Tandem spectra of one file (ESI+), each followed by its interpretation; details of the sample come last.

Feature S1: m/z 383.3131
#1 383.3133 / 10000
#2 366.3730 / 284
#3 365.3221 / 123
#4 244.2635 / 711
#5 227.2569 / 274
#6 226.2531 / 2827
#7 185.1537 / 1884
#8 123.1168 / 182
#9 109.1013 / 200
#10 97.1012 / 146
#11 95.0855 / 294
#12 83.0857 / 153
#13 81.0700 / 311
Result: Best ion formula, uncertain: C23H43O4+. This scan alone may not settle the call. tR 7.8 min.

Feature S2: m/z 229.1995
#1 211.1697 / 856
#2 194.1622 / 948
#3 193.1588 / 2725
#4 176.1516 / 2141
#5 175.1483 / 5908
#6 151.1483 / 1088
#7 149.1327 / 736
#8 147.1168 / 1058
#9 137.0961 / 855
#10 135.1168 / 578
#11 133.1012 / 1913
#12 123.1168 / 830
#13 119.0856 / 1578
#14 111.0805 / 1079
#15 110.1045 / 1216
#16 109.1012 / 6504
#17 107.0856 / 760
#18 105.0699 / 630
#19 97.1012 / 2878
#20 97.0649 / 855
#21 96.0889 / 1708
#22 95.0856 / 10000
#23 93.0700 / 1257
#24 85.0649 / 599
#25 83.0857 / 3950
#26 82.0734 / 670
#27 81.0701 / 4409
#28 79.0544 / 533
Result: Ion formula C13H26NO2+; adduct and structure open. Likely class: Fatty Acyls. What was isolated is the M+1 isotope of that ion. tR 7.7 min.

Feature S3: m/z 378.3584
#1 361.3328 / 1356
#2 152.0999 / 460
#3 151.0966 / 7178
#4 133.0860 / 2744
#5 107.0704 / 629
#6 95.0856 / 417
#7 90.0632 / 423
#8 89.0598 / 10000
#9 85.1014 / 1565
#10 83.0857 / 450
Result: Tentatively 2-[2-(2-pentadecoxyethoxy)ethoxy]ethanol, CCCCCCCCCCCCCCCOCCOCCOCCO or a related isomer (C21H44O4, [M+NH4]+). Likely class: Organooxygen compounds. tR 7.8 min.
Assigned peaks: 83.0857 C6H11+; 85.1014 C6H13+; 95.0856 C7H11+; 107.0704 C4H11O3+; 151.0966 C6H15O4+; 361.3328 C21H45O4+ (NH3 lost)
Possible structures for C21H44O4 [M+NH4]+ (probability): 2-[2-(2-pentadecoxyethoxy)ethoxy]ethanol, CCCCCCCCCCCCCCCOCCOCCOCCO (0.65); not listed (0.35)

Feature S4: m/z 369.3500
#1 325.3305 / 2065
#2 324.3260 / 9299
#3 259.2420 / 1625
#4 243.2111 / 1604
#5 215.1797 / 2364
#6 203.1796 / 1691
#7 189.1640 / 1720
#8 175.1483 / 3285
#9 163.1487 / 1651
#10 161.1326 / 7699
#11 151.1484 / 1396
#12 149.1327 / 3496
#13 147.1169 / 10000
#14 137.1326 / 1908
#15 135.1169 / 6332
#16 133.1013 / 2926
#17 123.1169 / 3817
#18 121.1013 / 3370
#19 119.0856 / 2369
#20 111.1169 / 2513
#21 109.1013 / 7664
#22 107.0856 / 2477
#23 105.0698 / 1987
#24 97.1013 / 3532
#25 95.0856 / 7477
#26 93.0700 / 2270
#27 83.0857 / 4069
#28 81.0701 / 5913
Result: Small ions: 163.1487 C12H19+, 161.1326 C12H17+, 151.1484 C11H19+, 149.1327 C11H17+, 147.1169 C11H15+, 137.1326 C10H17+, 133.1013 C10H13+, 119.0856 C9H11+, 111.1169 C8H15+, 109.1013 C8H13+, 107.0856 C8H11+, 105.0698 C8H9+, 97.1013 C7H13+, 95.0856 C7H11+, 93.0700 C7H9+, 83.0857 C6H11+, 81.0701 C6H9+. No formula scored well. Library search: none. tR 7.9 min.

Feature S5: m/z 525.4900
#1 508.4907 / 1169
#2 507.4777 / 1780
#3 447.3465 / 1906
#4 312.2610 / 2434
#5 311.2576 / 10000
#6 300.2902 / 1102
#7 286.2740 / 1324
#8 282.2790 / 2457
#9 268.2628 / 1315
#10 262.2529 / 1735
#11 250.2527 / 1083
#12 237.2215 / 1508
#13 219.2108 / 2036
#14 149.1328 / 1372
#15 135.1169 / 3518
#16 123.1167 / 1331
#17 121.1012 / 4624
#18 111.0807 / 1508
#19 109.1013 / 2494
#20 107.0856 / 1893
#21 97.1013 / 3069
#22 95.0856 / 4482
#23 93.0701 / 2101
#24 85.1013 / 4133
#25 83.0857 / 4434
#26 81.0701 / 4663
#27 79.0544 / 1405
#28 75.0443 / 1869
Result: Losses from the precursor: H2O to 507.4777. Tentative formulas, best first: C33H65O4+ 0.82. The first would be C33H64O4 as [M+H]+. Under C33H65O4+: peaks explained: 507.4777 C33H63O3+, 311.2576 C19H35O3+, 237.2215 C16H29O+, 219.2108 C16H27+, 149.1328 C11H17+, 111.0807 C7H11O+, 109.1013 C8H13+, 107.0856 C8H11+, 97.1013 C7H13+, 95.0856 C7H11+, 93.0701 C7H9+, 85.1013 C6H13+, 83.0857 C6H11+, 81.0701 C6H9+, 79.0544 C6H7+, 75.0443 C3H7O2+. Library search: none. tR 7.9 min.

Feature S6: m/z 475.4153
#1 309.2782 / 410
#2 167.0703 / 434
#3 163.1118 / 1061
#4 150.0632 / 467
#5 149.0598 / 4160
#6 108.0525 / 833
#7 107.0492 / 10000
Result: Tentatively octadecyl 3-(3-tert-butyl-4-hydroxyphenyl)propanoate, CCCCCCCCCCCCCCCCCCOC(=O)CCc1ccc(O)c(C(C)(C)C)c1 or a related isomer (C31H54O3, [M+H]+). Likely class: Fatty Acyls. tR 7.8 min.
Assigned peaks: 107.0492 C7H7O+; 149.0598 C9H9O2+; 163.1118 C11H15O+; 167.0703 C9H11O3+; 309.2782 C20H37O2+
Possible structures for C31H54O3 [M+H]+ (probability): octadecyl 3-(3-tert-butyl-4-hydroxyphenyl)propanoate, CCCCCCCCCCCCCCCCCCOC(=O)CCc1ccc(O)c(C(C)(C)C)c1 (0.70); tetradecyl 3-(3,5-ditert-butyl-4-hydroxyphenyl)propanoate, CCCCCCCCCCCCCCOC(=O)CCc1cc(C(C)(C)C)c(O)c(C(C)(C)C)c1 (0.04); not listed (0.26)

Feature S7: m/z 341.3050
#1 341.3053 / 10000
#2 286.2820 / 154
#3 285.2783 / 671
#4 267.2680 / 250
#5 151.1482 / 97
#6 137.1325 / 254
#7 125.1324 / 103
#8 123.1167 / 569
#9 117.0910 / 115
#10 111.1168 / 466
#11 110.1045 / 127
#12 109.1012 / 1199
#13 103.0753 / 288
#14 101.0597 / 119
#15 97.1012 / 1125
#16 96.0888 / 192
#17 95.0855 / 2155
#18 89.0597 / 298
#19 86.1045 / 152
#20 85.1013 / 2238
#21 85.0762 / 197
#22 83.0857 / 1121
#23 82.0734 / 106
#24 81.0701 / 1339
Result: Probably MG 18:0, C21H42O4, as [M+H-H2O]+. tR 7.8 min.
Assigned peaks: 81.0701 C6H9+; 83.0857 C6H11+; 85.1013 C6H13+; 95.0855 C7H11+; 97.1012 C7H13+; 101.0597 C5H9O2+; 103.0753 C5H11O2+; 109.1012 C8H13+; 111.1168 C8H15+; 117.0910 C6H13O2+; 125.1324 C9H17+; 137.1325 C10H17+; 151.1482 C11H19+; 267.2680 C18H35O+ (C3H6O2 lost); 285.2783 C18H37O2+ (C3H4O lost); 341.3053 C21H41O3+ (precursor)

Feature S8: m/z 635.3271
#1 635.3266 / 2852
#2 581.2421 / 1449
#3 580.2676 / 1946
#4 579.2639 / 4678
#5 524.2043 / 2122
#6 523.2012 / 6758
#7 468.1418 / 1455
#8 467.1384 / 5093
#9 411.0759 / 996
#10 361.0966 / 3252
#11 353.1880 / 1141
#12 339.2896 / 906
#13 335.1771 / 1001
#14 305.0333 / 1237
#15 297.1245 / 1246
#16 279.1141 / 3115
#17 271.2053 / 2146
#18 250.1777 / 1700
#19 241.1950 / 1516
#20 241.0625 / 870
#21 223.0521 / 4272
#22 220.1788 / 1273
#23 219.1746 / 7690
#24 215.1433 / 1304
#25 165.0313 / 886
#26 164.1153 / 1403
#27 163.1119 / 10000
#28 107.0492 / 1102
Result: Losses from the precursor: C4H8 to 579.2639. No formula scored well. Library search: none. tR 7.9 min.

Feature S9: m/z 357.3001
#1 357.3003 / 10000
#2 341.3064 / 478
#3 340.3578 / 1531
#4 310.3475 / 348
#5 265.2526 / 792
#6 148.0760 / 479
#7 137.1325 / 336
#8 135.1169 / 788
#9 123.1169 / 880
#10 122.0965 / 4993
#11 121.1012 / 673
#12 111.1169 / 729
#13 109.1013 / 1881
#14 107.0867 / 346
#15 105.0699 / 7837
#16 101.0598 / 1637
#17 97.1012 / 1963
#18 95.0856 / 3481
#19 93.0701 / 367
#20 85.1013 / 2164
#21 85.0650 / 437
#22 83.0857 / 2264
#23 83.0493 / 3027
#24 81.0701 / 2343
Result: C21H41O4+; most likely C21H40O4 as [M+H]+. No structure assigned. tR 7.7 min.
Assigned peaks: 81.0701 C6H9+; 83.0493 C5H7O+; 83.0857 C6H11+; 85.0650 C5H9O+; 85.1013 C6H13+; 93.0701 C7H9+; 95.0856 C7H11+; 97.1012 C7H13+; 101.0598 C5H9O2+; 105.0699 C8H9+; 109.1013 C8H13+; 111.1169 C8H15+; 137.1325 C10H17+; 265.2526 C18H33O+ (C3H8O3 lost); 357.3003 C21H41O4+ (precursor)

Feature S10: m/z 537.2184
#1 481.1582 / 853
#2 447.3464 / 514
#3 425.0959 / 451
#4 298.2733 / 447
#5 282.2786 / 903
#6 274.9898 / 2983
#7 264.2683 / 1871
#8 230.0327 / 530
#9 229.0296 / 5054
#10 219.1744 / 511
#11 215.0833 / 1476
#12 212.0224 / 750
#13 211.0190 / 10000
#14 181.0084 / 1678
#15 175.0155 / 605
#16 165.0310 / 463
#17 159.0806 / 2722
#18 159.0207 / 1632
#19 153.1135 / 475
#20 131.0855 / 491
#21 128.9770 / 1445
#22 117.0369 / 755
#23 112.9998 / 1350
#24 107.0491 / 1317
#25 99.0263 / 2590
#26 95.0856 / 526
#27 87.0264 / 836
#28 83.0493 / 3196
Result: Small ions: 95.0856 C7H11+, 83.0493 C5H7O+. No formula scored well. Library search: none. tR 7.7 min.

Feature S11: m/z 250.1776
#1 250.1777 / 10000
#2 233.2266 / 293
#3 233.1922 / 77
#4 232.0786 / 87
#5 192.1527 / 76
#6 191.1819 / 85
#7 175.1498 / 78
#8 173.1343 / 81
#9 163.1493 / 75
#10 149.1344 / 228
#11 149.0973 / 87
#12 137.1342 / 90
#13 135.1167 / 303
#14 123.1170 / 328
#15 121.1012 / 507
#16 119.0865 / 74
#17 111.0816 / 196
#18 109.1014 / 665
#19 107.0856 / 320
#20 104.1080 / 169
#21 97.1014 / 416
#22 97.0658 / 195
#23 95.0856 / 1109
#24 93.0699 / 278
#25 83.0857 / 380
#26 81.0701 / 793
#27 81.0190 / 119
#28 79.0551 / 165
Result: Tentatively 13-aminotridec-8-enoic acid, NCCCCC=CCCCCCCC(=O)O or a related isomer (C13H25NO2, [M+Na]+). Likely class: Fatty Acyls. This ion alone may not settle the call. tR 7.8 min.
Assigned peaks: 79.0551 C6H7+; 81.0701 C6H9+; 83.0857 C6H11+; 93.0699 C7H9+; 95.0856 C7H11+; 97.0658 C6H9O+; 97.1014 C7H13+; 104.1080 C5H14NO+; 107.0856 C8H11+; 109.1014 C8H13+; 119.0865 C9H11+; 250.1777 C13H25NNaO2+ (precursor)

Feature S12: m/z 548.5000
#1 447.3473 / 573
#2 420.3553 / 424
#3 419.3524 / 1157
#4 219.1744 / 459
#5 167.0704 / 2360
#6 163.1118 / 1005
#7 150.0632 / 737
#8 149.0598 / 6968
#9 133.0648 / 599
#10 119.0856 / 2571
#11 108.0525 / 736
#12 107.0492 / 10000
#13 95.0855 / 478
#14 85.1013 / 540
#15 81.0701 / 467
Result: Tentatively Irganox 1076, CCCCCCCCCCCCCCCCCCOC(=O)CCc1cc(C(C)(C)C)c(O)c(C(C)(C)C)c1 or a related isomer (C35H62O3, [M+NH4]+). Likely class: Fatty Acyls. tR 7.8 min.
Assigned peaks: 81.0701 C6H9+; 85.1013 C6H13+; 95.0855 C7H11+; 107.0492 C7H7O+; 119.0856 C9H11+; 133.0648 C9H9O+; 149.0598 C9H9O2+; 163.1118 C11H15O+; 167.0704 C9H11O3+; 219.1744 C15H23O+; 419.3524 C27H47O3+
Possible structures for C35H62O3 [M+NH4]+ (probability): Irganox 1076, CCCCCCCCCCCCCCCCCCOC(=O)CCc1cc(C(C)(C)C)c(O)c(C(C)(C)C)c1 (0.69); octadecyl 3-(2,3-ditert-butyl-4-hydroxyphenyl)propanoate, CCCCCCCCCCCCCCCCCCOC(=O)CCc1ccc(O)c(C(C)(C)C)c1C(C)(C)C (0.05); not listed (0.26)

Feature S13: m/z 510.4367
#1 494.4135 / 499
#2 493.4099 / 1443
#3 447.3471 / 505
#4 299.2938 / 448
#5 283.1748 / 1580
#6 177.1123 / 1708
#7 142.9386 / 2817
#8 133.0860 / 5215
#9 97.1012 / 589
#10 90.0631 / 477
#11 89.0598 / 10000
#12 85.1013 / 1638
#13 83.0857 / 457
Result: Tentatively CCCCCCCCCCCCCCCOCCOCCOCCOCCOCCOCCO or a related isomer (C27H56O7, [M+NH4]+). Likely class: Organooxygen compounds. tR 7.7 min.
Assigned peaks: 83.0857 C6H11+; 85.1013 C6H13+; 97.1012 C7H13+; 283.1748 C12H27O7+; 493.4099 C27H57O7+ (NH3 lost)
Possible structures for C27H56O7 [M+NH4]+ (probability): CCCCCCCCCCCCCCCOCCOCCOCCOCCOCCOCCO (0.50); not listed (0.50)

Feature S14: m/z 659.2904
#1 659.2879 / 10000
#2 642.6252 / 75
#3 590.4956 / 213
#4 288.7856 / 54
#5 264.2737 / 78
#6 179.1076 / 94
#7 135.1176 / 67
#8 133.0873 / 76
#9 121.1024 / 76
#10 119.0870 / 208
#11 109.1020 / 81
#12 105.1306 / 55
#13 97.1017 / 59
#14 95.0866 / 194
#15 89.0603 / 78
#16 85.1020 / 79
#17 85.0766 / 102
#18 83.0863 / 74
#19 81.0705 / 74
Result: Best ion formula, uncertain: C33H50NaO8P2+. This ion alone may not settle the call. tR 7.7 min.

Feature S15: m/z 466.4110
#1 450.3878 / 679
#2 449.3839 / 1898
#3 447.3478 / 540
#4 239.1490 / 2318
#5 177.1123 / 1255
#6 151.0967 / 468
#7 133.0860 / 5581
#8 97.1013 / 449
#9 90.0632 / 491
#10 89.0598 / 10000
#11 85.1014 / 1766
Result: Tentatively CCCCCCCCCCCCCCCOCCOCCOCCOCCOCCO or a related isomer (C25H52O6, [M+NH4]+). Likely class: Organooxygen compounds. tR 7.7 min.
Assigned peaks: 85.1014 C6H13+; 97.1013 C7H13+; 151.0967 C6H15O4+; 239.1490 C10H23O6+; 449.3839 C25H53O6+ (NH3 lost)
Possible structures for C25H52O6 [M+NH4]+ (probability): CCCCCCCCCCCCCCCOCCOCCOCCOCCOCCO (0.54); not listed (0.46)

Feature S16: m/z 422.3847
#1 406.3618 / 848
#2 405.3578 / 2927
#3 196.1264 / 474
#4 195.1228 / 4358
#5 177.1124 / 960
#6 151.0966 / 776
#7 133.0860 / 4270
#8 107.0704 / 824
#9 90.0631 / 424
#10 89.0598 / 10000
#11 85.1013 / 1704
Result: Tentatively 2-[2-[2-(2-pentadecoxyethoxy)ethoxy]ethoxy]ethanol, CCCCCCCCCCCCCCCOCCOCCOCCOCCO or a related isomer (C23H48O5, [M+NH4]+). Likely class: Organooxygen compounds. tR 7.8 min.
Assigned peaks: 85.1013 C6H13+; 107.0704 C4H11O3+; 151.0966 C6H15O4+; 195.1228 C8H19O5+; 405.3578 C23H49O5+ (NH3 lost)
Possible structures for C23H48O5 [M+NH4]+ (probability): 2-[2-[2-(2-pentadecoxyethoxy)ethoxy]ethoxy]ethanol, CCCCCCCCCCCCCCCOCCOCCOCCOCCO (0.53); not listed (0.47)

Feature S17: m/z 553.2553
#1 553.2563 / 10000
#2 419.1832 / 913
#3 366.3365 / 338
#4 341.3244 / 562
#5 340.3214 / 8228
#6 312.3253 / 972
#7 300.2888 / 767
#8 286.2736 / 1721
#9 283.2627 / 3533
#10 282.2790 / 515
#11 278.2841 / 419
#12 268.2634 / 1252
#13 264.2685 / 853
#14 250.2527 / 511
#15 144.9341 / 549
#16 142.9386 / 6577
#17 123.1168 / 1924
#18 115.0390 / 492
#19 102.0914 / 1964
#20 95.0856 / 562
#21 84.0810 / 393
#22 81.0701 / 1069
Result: Small ions: 115.0390 C5H7O3+, 95.0856 C7H11+, 81.0701 C6H9+. No formula scored well. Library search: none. tR 7.8 min.

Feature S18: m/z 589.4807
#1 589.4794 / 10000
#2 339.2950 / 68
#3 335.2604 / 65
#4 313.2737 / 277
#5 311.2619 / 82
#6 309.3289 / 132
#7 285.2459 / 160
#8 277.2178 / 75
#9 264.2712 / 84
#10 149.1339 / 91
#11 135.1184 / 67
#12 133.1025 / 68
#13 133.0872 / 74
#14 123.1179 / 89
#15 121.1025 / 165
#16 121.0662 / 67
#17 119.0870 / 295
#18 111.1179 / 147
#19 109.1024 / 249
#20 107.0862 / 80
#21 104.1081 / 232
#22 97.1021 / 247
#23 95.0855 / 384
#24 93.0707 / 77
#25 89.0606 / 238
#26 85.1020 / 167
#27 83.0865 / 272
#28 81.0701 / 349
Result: Ion formula C35H66NaO5+; adduct and structure open. This scan alone may not settle the call. tR 7.8 min.

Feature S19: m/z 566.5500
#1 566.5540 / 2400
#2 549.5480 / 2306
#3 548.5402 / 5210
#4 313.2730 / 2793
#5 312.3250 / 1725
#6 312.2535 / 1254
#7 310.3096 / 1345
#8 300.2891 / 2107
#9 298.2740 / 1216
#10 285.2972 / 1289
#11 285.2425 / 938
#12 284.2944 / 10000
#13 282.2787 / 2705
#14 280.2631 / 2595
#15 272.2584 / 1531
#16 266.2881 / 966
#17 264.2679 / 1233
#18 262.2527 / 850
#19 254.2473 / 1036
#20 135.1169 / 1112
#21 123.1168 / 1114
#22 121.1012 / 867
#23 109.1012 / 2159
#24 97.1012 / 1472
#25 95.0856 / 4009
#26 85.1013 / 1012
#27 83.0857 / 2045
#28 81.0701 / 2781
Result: C36H72NO3+; most likely C36H71NO3 as [M+H]+. No structure assigned. tR 7.8 min.
Assigned peaks: 81.0701 C6H9+; 83.0857 C6H11+; 85.1013 C6H13+; 95.0856 C7H11+; 97.1012 C7H13+; 109.1012 C8H13+; 254.2473 C16H32NO+; 262.2527 C18H32N+; 264.2679 C18H34N+; 272.2584 C16H34NO2+; 280.2631 C18H34NO+; 282.2787 C18H36NO+; 284.2944 C18H38NO+; 285.2425 C17H33O3+; 298.2740 C18H36NO2+; 300.2891 C18H38NO2+; 310.3096 C20H40NO+; 312.2535 C18H34NO3+; 312.3250 C20H42NO+; 313.2730 C19H37O3+; 548.5402 C36H70NO2+ (H2O lost); 566.5540 C36H72NO3+ (precursor)

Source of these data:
Listed for the study as a whole: Homo sapiens, Propionibacterium acnes
MS platform: Q Exactive
Preparation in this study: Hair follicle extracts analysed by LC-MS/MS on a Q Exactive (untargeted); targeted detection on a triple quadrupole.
This injection: material: hair follicle extract
Data set: hair follicles propimycin detection
Keywords: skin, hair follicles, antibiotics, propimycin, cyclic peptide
